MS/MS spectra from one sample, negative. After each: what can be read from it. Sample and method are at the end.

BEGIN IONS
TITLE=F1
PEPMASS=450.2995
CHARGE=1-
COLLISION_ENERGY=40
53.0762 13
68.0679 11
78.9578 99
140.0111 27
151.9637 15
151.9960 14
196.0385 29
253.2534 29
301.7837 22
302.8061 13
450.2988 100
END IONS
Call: Ion formula C22H45NO6P-; adduct and structure open. A better scan would help confirm this. tR 2.4 min.

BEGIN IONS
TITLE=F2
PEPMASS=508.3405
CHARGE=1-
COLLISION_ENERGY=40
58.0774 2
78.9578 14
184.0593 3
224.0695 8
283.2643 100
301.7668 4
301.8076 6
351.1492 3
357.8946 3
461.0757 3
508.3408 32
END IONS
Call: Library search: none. Tentative formulas, best first: C25H51NO7P- (44% of fragment height); C27H46N3O6- (44% of fragment height). tR 2.5 min.

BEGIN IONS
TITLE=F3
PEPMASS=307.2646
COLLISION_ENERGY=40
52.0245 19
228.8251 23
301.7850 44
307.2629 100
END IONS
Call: Tentative composition C20H35O2-. tR 2.5 min.

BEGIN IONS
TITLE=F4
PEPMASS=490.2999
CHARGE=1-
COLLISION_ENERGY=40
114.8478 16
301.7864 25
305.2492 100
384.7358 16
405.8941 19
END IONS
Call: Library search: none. Tentative formulas, best first: C28H44NO4S- (36% of fragment height). tR 2.9 min.

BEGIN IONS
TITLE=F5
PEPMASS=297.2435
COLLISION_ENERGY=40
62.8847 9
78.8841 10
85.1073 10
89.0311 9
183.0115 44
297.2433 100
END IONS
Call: Tentative composition C18H33O3-. A better scan would help confirm this. tR 2.9 min.

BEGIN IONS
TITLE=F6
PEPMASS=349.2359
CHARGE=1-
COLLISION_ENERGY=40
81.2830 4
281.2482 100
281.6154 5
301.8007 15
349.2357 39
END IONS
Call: Tentative composition C19H34NaO4-. Another ion of the same compound would help confirm this. tR 3.0 min.
Peak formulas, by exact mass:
349.2357 C19H34NaO4- (precursor)
281.2482 C18H33O2- loss of CHNaO2

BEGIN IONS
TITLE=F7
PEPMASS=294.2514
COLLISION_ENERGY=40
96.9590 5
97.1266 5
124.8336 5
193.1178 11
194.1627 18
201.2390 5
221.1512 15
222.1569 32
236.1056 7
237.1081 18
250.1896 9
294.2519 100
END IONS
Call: Tentative composition C19H33O2-. The selected precursor is its M+1 isotope peak. tR 3.0 min.

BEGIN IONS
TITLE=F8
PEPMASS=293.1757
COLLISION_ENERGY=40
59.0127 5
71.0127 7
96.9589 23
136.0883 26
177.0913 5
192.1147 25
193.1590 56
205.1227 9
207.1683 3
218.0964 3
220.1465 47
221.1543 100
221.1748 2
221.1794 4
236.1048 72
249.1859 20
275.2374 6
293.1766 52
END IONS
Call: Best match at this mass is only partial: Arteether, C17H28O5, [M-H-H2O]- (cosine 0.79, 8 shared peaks). Tentative formulas, best first: C17H25O4- (46% of fragment height). The spectrum may be mixed. tR 3.0 min.

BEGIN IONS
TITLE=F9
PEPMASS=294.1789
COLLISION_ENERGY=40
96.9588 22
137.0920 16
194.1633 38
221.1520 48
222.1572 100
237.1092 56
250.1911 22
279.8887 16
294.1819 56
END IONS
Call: Tentative composition C17H25O4-. The selected precursor is its M+1 isotope peak. tR 3.0 min.

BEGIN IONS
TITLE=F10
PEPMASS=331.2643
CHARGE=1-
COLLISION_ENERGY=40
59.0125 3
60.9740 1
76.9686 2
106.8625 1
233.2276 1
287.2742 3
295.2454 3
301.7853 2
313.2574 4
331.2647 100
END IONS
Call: Tentative composition C22H35O2-. tR 3.0 min.

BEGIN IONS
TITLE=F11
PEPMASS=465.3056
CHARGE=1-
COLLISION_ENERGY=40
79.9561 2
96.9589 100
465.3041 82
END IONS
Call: Ion formula C27H45O4S-; adduct and structure open. A better scan would help confirm this. tR 3.1 min.

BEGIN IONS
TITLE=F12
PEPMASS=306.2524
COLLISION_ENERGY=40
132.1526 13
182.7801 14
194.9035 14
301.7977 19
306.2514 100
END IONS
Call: Tentative composition C20H33O2-. The selected precursor is its M+1 isotope peak. tR 3.2 min.

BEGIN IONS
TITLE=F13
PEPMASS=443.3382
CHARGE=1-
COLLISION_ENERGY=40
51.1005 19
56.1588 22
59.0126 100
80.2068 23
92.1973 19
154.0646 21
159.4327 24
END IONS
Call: Tentative composition C25H47O6-. Another ion of the same compound would help confirm this. tR 3.5 min.

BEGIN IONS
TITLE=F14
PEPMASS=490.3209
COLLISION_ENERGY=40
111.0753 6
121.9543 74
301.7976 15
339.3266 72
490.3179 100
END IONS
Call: Tentative composition C25H48NO6S-. tR 3.5 min.
Peak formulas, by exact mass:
490.3179 C25H48NO6S- (precursor)
339.3266 C22H43O2-
121.9543 CNO4S-

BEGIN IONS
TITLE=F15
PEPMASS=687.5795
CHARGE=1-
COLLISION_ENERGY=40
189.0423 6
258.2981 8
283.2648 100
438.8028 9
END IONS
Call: Tentative composition C40H79O8-. tR 3.5 min.
Peak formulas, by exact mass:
283.2648 C18H35O2-

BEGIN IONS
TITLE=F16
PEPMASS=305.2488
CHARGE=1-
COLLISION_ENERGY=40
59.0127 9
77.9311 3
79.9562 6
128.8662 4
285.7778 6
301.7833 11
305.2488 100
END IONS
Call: Tentative composition C20H33O2-. A better scan would help confirm this. tR 3.6 min.

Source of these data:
Sample origin: Homo sapiens
Mass spectrometer: Thermo Q Exactive HF hybrid Orbitrap
Preparation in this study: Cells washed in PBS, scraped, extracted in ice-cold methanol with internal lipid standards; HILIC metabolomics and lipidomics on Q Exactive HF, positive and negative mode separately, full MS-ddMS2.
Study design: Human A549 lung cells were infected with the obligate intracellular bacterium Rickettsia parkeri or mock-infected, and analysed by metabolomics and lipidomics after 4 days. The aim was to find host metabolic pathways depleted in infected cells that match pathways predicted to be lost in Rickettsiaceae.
This injection: strain: A549; treatment: mock infection (DMEM only); time: 4 days; material: A549 cells
Data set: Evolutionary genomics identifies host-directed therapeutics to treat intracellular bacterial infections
